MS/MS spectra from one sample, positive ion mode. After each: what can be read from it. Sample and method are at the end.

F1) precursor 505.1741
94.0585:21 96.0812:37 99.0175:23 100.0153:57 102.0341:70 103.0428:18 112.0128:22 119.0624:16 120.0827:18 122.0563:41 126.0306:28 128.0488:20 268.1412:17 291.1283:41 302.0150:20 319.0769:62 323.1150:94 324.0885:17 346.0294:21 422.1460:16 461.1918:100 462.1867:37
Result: By mass alone: 128.0488 C9H6N+, 102.0341 C7H4N+, 99.0175 C3H3N2O2+, 96.0812 C6H10N+. No formula scored well. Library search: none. Retention time: 4.7 min.

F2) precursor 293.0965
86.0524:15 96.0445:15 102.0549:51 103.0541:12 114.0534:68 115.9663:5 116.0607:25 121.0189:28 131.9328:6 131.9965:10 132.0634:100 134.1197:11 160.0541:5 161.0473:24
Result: Ion formula C10H17N2O8+; adduct and structure open. Class: Carboxylic acids and derivatives. Estimated probability 1.00. Retention time: 1.0 min.
Peaks: m/z 96.0445 C5H6NO+; m/z 102.0549 C4H8NO2+; m/z 103.0541 C8H7+; m/z 114.0534 C5H8NO2+; m/z 116.0607 C9H8+•; m/z 161.0473 C9H7NO2+•

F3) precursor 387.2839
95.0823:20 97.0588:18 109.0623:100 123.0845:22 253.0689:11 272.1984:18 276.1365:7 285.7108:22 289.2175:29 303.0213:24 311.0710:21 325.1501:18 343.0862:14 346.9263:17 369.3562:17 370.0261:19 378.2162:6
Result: Tentative composition C25H39O3+. A better scan would help confirm this. Some main peaks are unassigned, so the spectrum may be mixed. Retention time: 4.0 min.

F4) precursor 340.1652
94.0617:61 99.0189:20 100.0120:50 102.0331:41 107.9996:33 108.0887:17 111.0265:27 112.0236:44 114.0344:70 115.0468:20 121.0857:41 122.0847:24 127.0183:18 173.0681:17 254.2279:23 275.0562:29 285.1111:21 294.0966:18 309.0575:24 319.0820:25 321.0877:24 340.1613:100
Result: By mass alone: 121.0857 C5H13O3+, 102.0331 C7H4N+. No formula scored well. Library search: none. Retention time: 5.2 min.

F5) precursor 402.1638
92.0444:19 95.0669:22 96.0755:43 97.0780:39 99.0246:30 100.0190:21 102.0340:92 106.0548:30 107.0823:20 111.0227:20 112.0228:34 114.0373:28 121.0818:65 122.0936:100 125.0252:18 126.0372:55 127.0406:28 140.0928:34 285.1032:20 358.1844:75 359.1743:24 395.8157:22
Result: By mass alone: 102.0340 C7H4N+. No formula scored well. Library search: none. Retention time: 3.4 min.

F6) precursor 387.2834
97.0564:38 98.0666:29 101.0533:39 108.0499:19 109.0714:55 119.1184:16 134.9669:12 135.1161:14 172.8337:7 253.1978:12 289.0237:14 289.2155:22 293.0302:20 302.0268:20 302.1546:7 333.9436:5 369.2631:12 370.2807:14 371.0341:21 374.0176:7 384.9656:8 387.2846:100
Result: Tentative composition C25H39O3+. A better scan would help confirm this. Some main peaks are unassigned, so the spectrum may be mixed. Retention time: 0.0 min.

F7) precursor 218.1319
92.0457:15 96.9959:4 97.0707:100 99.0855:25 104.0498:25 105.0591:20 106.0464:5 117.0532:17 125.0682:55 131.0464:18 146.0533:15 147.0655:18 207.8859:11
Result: No formula scored well. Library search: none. Retention time: 4.2 min.

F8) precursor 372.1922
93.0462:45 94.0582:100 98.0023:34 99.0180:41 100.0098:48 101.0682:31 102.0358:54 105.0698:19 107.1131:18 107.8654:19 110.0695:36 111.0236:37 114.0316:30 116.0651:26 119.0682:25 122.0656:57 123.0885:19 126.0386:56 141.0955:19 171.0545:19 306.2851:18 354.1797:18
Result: By mass alone: 105.0698 C8H9+, 99.0180 C3H3N2O2+. No formula scored well. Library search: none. Retention time: 5.1 min.

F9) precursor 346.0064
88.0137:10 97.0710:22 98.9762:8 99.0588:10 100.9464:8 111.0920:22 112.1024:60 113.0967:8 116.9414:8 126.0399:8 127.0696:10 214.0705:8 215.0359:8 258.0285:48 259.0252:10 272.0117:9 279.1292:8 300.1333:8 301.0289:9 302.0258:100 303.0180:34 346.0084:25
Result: By mass alone: 113.0967 C7H13O+, 111.0920 C6H11N2+. No formula scored well. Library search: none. Retention time: 4.5 min.

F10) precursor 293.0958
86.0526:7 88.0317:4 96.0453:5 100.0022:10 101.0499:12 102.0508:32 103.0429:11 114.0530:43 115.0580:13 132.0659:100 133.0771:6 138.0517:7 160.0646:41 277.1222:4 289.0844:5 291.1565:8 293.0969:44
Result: Ion formula C10H17N2O8+; adduct and structure open. A better scan would help confirm this. Retention time: 5.4 min.

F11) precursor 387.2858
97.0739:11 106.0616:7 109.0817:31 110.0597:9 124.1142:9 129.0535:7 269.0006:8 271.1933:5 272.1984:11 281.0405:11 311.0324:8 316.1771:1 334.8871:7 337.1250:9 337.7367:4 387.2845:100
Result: Tentative composition C25H39O3+. A better scan would help confirm this. Retention time: 0.6 min.

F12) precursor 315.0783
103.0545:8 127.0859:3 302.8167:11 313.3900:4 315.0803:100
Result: Ion formula C10H16N2NaO8+; adduct and structure open. Another ion of the same compound would help confirm this. Retention time: 0.9 min.

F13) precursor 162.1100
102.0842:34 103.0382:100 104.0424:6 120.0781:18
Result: Tentative composition C7H16NO3+. A better scan would help confirm this. Estimated probability 0.67. Retention time: 1.4 min.
Peaks: m/z 103.0382 C4H7O3+

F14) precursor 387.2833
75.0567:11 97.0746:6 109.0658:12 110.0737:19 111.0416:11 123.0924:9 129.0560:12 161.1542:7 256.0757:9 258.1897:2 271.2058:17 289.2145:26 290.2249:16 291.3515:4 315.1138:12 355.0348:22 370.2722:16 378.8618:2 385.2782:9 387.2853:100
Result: Tentative composition C25H39O3+. A better scan would help confirm this. Retention time: 3.4 min.

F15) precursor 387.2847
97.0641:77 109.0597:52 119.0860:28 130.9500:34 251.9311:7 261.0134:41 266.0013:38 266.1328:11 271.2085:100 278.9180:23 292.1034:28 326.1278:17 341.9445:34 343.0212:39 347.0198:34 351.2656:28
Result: Tentative composition C25H39O3+. Retention time: 4.6 min.

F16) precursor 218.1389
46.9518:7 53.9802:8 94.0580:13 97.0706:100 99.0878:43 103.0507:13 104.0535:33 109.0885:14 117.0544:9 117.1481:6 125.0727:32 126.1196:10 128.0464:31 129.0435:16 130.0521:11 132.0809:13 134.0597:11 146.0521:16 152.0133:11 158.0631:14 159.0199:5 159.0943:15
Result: By mass alone: 117.0544 C5H9O3+. No formula scored well. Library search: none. Retention time: 4.2 min.

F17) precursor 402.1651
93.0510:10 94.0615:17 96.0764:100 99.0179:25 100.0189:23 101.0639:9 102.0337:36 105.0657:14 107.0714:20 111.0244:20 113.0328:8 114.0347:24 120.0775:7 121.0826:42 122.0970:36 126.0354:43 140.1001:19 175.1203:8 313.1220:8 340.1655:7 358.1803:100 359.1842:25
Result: By mass alone: 122.0970 C8H12N+, 113.0328 C4H5N2O2+, 102.0337 C7H4N+, 99.0179 C3H3N2O2+. No formula scored well. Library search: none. Retention time: 2.9 min.

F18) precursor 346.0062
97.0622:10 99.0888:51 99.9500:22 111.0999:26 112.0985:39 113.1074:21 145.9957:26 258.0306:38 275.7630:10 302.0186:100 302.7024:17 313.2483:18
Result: Mass differences fit CO2 to 302.0186. By mass alone: 113.1074 C6H13N2+. No formula scored well. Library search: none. Retention time: 1.1 min.

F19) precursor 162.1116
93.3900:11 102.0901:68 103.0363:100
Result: Tentative composition C7H16NO3+. A better scan would help confirm this. Some main peaks are unassigned, so the spectrum may be mixed. Retention time: 1.3 min.

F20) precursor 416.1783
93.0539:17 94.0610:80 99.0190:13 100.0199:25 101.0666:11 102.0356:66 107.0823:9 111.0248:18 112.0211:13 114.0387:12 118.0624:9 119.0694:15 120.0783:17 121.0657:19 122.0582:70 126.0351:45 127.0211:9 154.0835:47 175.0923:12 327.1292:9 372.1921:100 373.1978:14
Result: Mass differences fit CO2 to 372.1921. By mass alone: 119.0694 C5H11O3+, 93.0539 C3H9O3+. No formula scored well. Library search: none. Retention time: 5.1 min.

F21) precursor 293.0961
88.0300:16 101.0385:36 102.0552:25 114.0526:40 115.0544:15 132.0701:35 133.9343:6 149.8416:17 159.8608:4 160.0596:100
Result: [M+H]+ of C10H16N2O8; best candidate, uncertain: EDTA, O=C(O)CN(CCN(CC(=O)O)CC(=O)O)CC(=O)O. Class: Carboxylic acids and derivatives. Estimated probability 0.65. Retention time: 0.2 min.
Structure candidates for C10H16N2O8 [M+H]+, most likely first: EDTA, O=C(O)CN(CCN(CC(=O)O)CC(=O)O)CC(=O)O, p=0.65; O=COCN(CCN(CC(=O)O)CC(=O)O)COC=O, p=0.15; EDDS, O=C(O)CC(NCCNC(CC(=O)O)C(=O)O)C(=O)O, p=0.03; not listed, p=0.17
Peaks: m/z 88.0300 C7H4+•; m/z 101.0385 C8H5+; m/z 102.0552 C4H8NO2+; m/z 160.0596 C6H10NO4+

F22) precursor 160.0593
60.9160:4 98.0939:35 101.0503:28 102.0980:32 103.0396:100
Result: Tentative composition C6H10NO4+. Estimated probability 0.90. Retention time: 1.5 min.
Peaks: m/z 103.0396 C4H7O3+

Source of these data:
Source: Homo sapiens
MS platform: micrOTOF-Q II
Study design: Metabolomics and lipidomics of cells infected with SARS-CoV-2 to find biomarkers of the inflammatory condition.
Method: HPLC-MS, micrOTOF-Q II
Dataset: Study on the metabolomics and lipidomics approach of cells infected by SARS-CoV-2 virus (Brazil)
Tags: mass spectrometry, metabolomics, lipidomics, SARS-CoV-2
